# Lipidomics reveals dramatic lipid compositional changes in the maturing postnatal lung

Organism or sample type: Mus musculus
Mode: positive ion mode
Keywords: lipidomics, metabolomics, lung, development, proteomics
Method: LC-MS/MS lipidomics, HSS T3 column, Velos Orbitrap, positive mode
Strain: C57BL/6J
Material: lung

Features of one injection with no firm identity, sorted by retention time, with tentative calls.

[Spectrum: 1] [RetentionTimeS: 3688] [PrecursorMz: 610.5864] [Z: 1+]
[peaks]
262.2511[100][C18H32N+]  264.2668[63][C18H34N+]  610.5877[71][C42H76NO+ (precursor)]
Result: Best ion formula, uncertain: C42H76NO+.

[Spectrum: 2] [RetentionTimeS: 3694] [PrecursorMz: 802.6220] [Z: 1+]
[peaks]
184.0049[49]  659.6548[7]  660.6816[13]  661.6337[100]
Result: Best ion formula, uncertain: C45H89NO8P+. A better scan would help confirm this.

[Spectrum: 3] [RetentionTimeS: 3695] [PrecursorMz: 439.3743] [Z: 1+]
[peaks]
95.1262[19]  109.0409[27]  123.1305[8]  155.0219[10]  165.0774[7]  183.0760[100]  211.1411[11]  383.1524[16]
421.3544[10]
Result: Best ion formula, uncertain: C27H51O4+. A better scan would help confirm this. Much of the strong signal is not assigned to this ion.

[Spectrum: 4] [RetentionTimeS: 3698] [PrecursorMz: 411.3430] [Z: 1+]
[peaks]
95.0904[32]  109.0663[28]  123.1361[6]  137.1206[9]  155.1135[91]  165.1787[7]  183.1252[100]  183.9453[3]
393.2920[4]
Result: Ion formula C25H47O4+; adduct and structure open. A better scan would help confirm this. Much of the strong signal is not assigned to this ion.

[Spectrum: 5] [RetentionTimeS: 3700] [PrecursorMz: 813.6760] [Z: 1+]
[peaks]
184.0155[100][C7H7NO3P+]  185.0238[13]  795.7449[3]  796.7242[21]
Result: Likely the lipid SM 42:2;O2 (C47H93N2O6P, [M+H]+). Another ion of the same compound would help confirm this.

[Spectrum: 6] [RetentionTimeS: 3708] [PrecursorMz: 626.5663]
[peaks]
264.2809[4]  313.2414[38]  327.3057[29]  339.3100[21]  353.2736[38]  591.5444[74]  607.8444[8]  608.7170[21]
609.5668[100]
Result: Best ion formula, uncertain: C38H76NO5+.

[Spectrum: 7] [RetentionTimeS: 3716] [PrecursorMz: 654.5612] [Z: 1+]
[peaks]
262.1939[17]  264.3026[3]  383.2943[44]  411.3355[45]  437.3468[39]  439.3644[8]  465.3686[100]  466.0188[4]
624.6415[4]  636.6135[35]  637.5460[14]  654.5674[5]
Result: Best ion formula, uncertain: C39H76NO6+. A better scan would help confirm this. Much of the strong signal is not assigned to this ion.

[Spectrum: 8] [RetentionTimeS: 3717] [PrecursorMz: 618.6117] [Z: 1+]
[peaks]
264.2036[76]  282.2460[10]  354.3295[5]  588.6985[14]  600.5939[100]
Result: Ion formula C41H80NO2+; adduct and structure open. A better scan would help confirm this. Much of the strong signal is not assigned to this ion.
